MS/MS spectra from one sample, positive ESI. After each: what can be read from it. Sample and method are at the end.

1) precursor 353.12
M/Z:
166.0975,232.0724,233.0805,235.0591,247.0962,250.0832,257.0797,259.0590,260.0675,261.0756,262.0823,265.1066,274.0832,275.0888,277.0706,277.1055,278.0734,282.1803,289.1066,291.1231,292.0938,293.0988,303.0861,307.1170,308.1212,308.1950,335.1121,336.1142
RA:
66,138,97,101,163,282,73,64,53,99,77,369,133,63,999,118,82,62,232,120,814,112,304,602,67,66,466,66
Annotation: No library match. Formula: undetermined. Fragments with one fitting formula: 166.0975 C8H12N3O+. Retention 3.6 min.

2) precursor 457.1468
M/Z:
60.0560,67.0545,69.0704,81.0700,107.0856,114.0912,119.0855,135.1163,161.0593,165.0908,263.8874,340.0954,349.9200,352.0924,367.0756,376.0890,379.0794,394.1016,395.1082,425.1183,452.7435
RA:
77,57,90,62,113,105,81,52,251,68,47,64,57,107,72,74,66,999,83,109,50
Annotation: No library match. Formula: undetermined. Fragments with one fitting formula: 119.0855 C9H11+, 107.0856 C8H11+, 81.0700 C6H9+, 69.0704 C5H9+, 67.0545 C5H7+. Retention 3.6 min.

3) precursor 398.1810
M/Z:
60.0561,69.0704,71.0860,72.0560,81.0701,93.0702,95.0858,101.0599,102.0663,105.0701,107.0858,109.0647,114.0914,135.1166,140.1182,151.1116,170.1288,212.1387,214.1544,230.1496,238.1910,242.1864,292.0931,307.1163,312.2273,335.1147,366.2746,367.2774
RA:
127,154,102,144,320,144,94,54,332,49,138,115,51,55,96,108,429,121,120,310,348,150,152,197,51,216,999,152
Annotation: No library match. Formula: undetermined. Fragments with one fitting formula: 170.1288 C8H16N3O+, 102.0663 C3H8N3O+, 93.0702 C7H9+, 81.0701 C6H9+, 69.0704 C5H9+. Retention 3.6 min.

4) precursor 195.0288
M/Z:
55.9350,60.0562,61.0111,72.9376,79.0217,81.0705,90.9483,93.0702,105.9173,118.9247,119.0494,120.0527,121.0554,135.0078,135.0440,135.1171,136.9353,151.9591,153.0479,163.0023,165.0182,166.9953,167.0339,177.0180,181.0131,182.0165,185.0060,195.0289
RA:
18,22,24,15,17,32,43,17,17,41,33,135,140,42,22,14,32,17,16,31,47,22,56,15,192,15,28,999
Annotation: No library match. Formula: undetermined. Retention 3.7 min.

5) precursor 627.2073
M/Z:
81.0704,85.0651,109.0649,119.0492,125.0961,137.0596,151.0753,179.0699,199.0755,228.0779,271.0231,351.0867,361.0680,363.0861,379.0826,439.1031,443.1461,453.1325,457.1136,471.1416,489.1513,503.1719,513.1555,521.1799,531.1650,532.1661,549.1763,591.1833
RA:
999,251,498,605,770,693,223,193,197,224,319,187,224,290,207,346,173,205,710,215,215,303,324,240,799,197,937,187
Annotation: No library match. Formula: undetermined. Fragments with one fitting formula: 125.0961 C8H13O+, 109.0649 C7H9O+, 85.0651 C5H9O+, 81.0704 C6H9+. Retention 3.8 min.

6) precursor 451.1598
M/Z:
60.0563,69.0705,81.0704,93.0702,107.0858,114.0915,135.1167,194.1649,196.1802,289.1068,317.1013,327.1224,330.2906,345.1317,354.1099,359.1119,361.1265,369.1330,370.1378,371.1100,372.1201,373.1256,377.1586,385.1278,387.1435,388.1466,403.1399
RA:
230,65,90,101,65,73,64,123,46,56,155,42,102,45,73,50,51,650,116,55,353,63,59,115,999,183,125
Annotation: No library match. Formula: undetermined. Fragments with one fitting formula: 114.0915 C6H12NO+, 107.0858 C8H11+, 93.0702 C7H9+, 81.0704 C6H9+, 69.0705 C5H9+. Retention 3.9 min.

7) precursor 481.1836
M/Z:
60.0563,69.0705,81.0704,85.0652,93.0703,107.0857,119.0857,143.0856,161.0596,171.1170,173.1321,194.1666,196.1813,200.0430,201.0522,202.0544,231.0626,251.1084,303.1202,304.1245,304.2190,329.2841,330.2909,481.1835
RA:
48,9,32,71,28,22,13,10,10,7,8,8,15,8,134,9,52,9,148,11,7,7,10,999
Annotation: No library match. Formula: undetermined. Fragments with one fitting formula: 119.0857 C9H11+, 107.0857 C8H11+, 93.0703 C7H9+, 85.0652 C5H9O+, 81.0704 C6H9+. Retention 3.9 min.

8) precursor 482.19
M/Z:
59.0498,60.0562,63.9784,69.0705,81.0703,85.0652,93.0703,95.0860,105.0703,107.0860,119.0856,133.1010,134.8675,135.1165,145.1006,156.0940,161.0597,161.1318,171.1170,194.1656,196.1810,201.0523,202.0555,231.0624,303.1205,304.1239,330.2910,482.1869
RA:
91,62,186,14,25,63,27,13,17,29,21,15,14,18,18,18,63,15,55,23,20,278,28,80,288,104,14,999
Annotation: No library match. Formula: undetermined. Fragments with one fitting formula: 171.1170 C13H15+, 107.0860 C8H11+, 93.0703 C7H9+, 85.0652 C5H9O+, 59.0498 C3H7O+. Retention 4.0 min.

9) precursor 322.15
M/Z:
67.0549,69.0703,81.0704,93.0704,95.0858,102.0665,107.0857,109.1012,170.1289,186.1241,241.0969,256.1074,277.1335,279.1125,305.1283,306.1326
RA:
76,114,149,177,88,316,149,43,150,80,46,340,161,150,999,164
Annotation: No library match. Formula: undetermined. Fragments with one fitting formula: 170.1289 C8H16N3O+, 107.0857 C8H11+, 102.0665 C3H8N3O+, 93.0704 C7H9+, 81.0704 C6H9+. Retention 4.0 min.

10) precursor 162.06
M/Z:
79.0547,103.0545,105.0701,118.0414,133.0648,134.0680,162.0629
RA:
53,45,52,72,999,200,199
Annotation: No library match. Formula: undetermined. Retention 4.0 min.

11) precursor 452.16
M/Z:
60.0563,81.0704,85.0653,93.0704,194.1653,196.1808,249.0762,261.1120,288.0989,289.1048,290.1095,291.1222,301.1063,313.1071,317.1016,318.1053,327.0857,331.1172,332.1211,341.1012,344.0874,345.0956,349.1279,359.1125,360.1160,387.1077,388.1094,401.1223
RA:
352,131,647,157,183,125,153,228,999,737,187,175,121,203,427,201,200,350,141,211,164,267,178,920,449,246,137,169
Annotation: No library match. Formula: undetermined. Fragments with one fitting formula: 93.0704 C7H9+, 85.0653 C5H9O+, 81.0704 C6H9+. Retention 4.0 min.

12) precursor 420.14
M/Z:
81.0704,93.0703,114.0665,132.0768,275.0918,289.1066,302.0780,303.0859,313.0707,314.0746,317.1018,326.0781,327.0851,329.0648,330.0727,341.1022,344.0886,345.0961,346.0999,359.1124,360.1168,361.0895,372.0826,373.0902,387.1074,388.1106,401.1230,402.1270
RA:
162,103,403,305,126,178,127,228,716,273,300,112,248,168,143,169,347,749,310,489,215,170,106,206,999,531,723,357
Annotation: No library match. Formula: undetermined. Fragments with one fitting formula: 114.0665 C4H8N3O+, 93.0703 C7H9+, 81.0704 C6H9+. Retention 4.0 min.

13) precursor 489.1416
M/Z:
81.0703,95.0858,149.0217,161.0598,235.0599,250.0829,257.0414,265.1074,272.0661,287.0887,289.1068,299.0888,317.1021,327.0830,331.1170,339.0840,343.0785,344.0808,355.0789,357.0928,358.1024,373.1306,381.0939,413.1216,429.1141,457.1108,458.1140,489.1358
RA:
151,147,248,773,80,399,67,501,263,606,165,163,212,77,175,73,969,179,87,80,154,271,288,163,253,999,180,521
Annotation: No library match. Formula: undetermined. Fragments with one fitting formula: 95.0858 C7H11+, 81.0703 C6H9+. Retention 4.0 min.

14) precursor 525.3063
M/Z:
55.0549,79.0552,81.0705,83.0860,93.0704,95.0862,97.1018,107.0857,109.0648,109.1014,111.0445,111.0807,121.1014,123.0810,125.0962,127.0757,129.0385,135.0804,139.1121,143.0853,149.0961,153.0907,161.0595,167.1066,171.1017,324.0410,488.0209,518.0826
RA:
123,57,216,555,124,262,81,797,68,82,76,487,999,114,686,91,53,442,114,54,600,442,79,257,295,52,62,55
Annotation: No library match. Formula: undetermined. Fragments with one fitting formula: 171.1017 C9H15O3+, 125.0962 C8H13O+, 111.0807 C7H11O+, 107.0857 C8H11+, 83.0860 C6H11+. Retention 4.1 min.

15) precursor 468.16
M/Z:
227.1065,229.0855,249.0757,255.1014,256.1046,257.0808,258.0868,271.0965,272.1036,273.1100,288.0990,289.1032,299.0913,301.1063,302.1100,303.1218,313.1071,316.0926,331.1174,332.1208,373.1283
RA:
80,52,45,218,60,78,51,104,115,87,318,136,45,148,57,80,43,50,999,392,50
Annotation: Tentative composition C22H27O11+. What was isolated is the M+1 isotope of that ion. Retention 4.1 min.

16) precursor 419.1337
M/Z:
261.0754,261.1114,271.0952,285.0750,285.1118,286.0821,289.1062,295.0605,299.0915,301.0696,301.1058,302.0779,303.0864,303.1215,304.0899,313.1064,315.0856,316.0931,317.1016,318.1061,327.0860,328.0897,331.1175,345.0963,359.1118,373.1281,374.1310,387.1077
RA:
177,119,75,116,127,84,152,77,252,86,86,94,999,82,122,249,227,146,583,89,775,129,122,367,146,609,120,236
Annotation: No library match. Formula: undetermined. Retention 4.1 min.

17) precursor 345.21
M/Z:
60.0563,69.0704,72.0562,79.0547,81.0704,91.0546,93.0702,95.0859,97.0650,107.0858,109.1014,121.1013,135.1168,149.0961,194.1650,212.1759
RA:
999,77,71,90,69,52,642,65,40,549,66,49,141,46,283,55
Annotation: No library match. Formula: undetermined. Fragments with one fitting formula: 107.0858 C8H11+, 93.0702 C7H9+, 81.0704 C6H9+, 79.0547 C6H7+, 69.0704 C5H9+. Retention 4.1 min.

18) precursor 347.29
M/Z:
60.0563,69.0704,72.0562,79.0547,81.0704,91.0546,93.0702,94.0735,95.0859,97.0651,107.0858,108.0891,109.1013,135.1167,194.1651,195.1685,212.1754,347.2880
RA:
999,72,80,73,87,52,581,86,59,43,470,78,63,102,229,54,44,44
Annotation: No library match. Formula: undetermined. Fragments with one fitting formula: 107.0858 C8H11+, 93.0702 C7H9+, 81.0704 C6H9+, 79.0547 C6H7+, 69.0704 C5H9+. Retention 4.1 min.

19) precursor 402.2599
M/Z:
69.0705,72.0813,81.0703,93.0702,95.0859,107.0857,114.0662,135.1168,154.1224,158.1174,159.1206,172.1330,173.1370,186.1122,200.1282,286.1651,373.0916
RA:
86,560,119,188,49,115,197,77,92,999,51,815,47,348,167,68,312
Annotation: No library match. Formula: undetermined. Fragments with one fitting formula: 114.0662 C4H8N3O+, 107.0857 C8H11+, 93.0702 C7H9+, 81.0703 C6H9+, 72.0813 C4H10N+. Retention 4.2 min.

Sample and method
Species: Euphorbiaceae
Mass spectrometer: Q-Exactive Plus
Preparation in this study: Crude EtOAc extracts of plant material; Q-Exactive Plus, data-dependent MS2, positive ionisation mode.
Extract: ethyl acetate
Setting: New Caledonia
Method: Q-Exactive Plus, ddMS2, positive mode
Material: plant crude extract
Project: New Caledonian Euphorbiaceae part1
